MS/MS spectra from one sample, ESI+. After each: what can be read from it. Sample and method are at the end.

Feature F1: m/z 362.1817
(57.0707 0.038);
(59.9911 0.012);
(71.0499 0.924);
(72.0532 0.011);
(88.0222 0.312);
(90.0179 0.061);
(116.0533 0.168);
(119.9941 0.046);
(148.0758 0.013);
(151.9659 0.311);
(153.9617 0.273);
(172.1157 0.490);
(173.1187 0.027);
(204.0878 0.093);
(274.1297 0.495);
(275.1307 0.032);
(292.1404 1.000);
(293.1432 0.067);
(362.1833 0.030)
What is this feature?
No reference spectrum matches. Formula candidates: C16H28NO8+ 0.20. By mass alone: 71.0499 C4H7O+. Retention 764 s.

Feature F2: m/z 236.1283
(148.0759 0.110) [C9H10NO+ (loss of C4H8O2)];
(151.0631 0.129) [C8H9NO2+•];
(166.0865 1.000) [C9H12NO2+ (loss of C4H6O)];
(167.0899 0.052);
(176.0532 0.015);
(176.1073 0.011);
(193.1100 0.055);
(236.1285 0.801) [C13H18NO3+ (precursor)]
Which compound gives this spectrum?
Ion C13H18NO3+, likely [M+H]+ of C13H17NO3; structure open. Estimated probability 0.76. Retention 764 s.
Candidates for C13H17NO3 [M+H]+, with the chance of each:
  CN(C)c1ccc(C(=O)OCC=CCO)cc1 (in silico) (0.09)
  CC(=O)C(C)OC(=O)c1ccc(N(C)C)cc1 (in silico) (0.03)
  other (0.88)

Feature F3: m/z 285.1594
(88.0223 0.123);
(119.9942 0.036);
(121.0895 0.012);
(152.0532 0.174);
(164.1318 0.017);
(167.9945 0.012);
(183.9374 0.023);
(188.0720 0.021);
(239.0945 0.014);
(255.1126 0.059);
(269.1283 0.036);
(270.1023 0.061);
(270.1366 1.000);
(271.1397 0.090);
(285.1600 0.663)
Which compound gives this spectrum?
Ion C17H21N2O2+, likely [M+H]+ of C17H20N2O2; structure open. Retention 764 s.

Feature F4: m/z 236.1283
(148.0760 0.126) [C9H10NO+ (loss of C4H8O2)];
(151.0630 0.128) [C8H9NO2+•];
(166.0866 1.000) [C9H12NO2+ (loss of C4H6O)];
(167.0903 0.040);
(176.1069 0.016);
(193.1104 0.057);
(236.1285 0.744) [C13H18NO3+ (precursor)]
Best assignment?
Ion C13H18NO3+, likely [M+H]+ of C13H17NO3; structure open. Estimated probability 0.76. Retention 765 s.
Candidates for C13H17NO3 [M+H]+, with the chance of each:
  CN(C)c1ccc(C(=O)OCC=CCO)cc1 (in silico) (0.09)
  CC(=O)C(C)OC(=O)c1ccc(N(C)C)cc1 (in silico) (0.03)
  other (0.88)

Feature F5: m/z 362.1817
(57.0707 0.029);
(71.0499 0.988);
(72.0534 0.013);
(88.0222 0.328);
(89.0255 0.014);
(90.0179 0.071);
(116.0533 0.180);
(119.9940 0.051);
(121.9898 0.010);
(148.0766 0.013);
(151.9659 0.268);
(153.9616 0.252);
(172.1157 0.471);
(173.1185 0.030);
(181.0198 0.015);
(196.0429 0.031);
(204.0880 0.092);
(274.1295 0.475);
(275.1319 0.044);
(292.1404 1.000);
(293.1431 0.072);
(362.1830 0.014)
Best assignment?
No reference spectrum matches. Formula candidates: C16H28NO8+ 0.21. By mass alone: 71.0499 C4H7O+. Retention 765 s.

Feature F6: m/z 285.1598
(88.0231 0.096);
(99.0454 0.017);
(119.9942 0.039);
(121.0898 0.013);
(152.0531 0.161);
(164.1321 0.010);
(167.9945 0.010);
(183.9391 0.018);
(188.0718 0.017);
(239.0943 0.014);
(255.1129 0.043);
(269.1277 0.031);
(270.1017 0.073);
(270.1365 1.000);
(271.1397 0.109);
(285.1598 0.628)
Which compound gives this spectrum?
Ion C17H21N2O2+, likely [M+H]+ of C17H20N2O2; structure open. Retention 765 s.

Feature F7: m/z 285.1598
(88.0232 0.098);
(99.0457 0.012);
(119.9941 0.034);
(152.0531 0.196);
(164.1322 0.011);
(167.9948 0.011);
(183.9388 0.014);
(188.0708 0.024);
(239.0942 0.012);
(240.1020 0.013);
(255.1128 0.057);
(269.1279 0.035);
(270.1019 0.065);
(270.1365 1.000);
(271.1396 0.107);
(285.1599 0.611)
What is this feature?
Ion C17H21N2O2+, likely [M+H]+ of C17H20N2O2; structure open. Retention 766 s.

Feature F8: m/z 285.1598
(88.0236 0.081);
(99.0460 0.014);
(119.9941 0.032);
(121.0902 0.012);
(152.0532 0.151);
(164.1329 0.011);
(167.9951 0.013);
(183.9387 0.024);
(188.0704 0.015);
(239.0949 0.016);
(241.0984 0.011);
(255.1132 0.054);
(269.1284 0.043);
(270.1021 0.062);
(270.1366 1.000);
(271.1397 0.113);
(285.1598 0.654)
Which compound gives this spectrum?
Ion formula probably C17H21N2O2+. The call may need more than this one scan. Retention 766 s.

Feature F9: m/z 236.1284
(148.0759 0.108) [C9H10NO+ (loss of C4H8O2)];
(151.0630 0.127) [C8H9NO2+•];
(166.0865 1.000) [C9H12NO2+ (loss of C4H6O)];
(167.0900 0.043);
(176.1076 0.011);
(193.1096 0.048);
(236.1285 0.683) [C13H18NO3+ (precursor)]
Which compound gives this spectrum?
Ion C13H18NO3+, likely [M+H]+ of C13H17NO3; structure open. Estimated probability 0.76. Retention 767 s.
Candidates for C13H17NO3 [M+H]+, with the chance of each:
  CN(C)c1ccc(C(=O)OCC=CCO)cc1 (in silico) (0.09)
  CC(=O)C(C)OC(=O)c1ccc(N(C)C)cc1 (in silico) (0.03)
  other (0.88)

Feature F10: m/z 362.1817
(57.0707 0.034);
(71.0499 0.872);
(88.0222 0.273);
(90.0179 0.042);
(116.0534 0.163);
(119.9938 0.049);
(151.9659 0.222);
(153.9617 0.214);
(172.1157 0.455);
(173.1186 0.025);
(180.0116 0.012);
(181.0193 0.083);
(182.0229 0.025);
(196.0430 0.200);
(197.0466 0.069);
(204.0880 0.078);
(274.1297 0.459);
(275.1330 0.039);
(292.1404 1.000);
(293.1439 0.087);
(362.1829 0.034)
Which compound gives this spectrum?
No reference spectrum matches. Formula candidates: C16H28NO8+ 0.21. By mass alone: 71.0499 C4H7O+. Retention 767 s.

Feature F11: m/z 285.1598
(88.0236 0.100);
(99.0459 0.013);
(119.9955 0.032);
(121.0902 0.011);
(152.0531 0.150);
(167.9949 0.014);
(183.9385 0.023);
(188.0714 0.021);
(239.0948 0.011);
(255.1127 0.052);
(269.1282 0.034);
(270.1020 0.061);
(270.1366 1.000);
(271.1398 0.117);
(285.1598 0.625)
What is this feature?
Ion formula probably C17H21N2O2+. The call may need more than this one scan. Retention 767 s.

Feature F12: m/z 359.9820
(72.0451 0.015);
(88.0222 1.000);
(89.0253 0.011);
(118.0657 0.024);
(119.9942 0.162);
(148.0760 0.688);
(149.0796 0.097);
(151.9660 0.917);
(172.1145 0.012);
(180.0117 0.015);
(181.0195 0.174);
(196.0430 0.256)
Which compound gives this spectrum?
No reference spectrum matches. Formula candidates: C10H11NNaO8S2+ 0.16; C9H12Cl2N3O6S+ 0.14. By mass alone: 148.0760 C9H10NO+. Retention 768 s.

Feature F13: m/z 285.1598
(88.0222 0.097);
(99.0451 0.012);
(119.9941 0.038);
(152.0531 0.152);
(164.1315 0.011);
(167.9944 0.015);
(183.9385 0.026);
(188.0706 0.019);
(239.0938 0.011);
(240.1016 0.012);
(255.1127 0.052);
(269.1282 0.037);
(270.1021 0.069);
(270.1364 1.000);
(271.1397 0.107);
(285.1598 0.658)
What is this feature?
Ion formula probably C17H21N2O2+. The call may need more than this one scan. Retention 768 s.

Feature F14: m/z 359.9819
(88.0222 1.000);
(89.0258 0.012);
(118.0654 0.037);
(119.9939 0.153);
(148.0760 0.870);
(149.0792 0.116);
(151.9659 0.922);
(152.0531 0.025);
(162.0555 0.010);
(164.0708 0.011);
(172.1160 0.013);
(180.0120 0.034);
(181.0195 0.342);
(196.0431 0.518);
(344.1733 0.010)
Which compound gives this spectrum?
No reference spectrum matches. Formula candidates: C9H12Cl2N3O6S+ 0.25; C10H11NNaO8S2+ 0.16. By mass alone: 148.0760 C9H10NO+. Retention 768 s.

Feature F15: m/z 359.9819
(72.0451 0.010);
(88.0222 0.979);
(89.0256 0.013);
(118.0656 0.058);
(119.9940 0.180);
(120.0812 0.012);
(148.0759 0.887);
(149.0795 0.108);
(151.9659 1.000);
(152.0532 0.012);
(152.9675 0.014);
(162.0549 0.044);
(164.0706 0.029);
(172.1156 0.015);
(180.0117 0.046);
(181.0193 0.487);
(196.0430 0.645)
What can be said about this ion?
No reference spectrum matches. Formula candidates: C9H12Cl2N3O6S+ 0.24; C10H11NNaO8S2+ 0.10. By mass alone: 118.0656 C8H8N+. Retention 769 s.

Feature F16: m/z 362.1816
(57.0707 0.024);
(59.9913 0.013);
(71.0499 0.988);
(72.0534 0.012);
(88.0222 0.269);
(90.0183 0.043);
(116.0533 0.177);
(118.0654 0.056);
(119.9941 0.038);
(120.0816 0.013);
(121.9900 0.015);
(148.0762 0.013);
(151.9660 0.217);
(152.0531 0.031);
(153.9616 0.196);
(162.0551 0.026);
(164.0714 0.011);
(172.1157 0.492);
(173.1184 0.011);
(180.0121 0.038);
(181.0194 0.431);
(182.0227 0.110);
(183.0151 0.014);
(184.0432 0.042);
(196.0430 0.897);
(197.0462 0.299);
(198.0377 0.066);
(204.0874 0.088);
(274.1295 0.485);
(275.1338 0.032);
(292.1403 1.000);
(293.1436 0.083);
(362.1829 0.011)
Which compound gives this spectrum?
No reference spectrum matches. Formula: undetermined. By mass alone: 118.0654 C8H8N+, 71.0499 C4H7O+. Retention 769 s.

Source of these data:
Source given for the study: environmental samples
This injection: method: hydroxyl derivatization
Project: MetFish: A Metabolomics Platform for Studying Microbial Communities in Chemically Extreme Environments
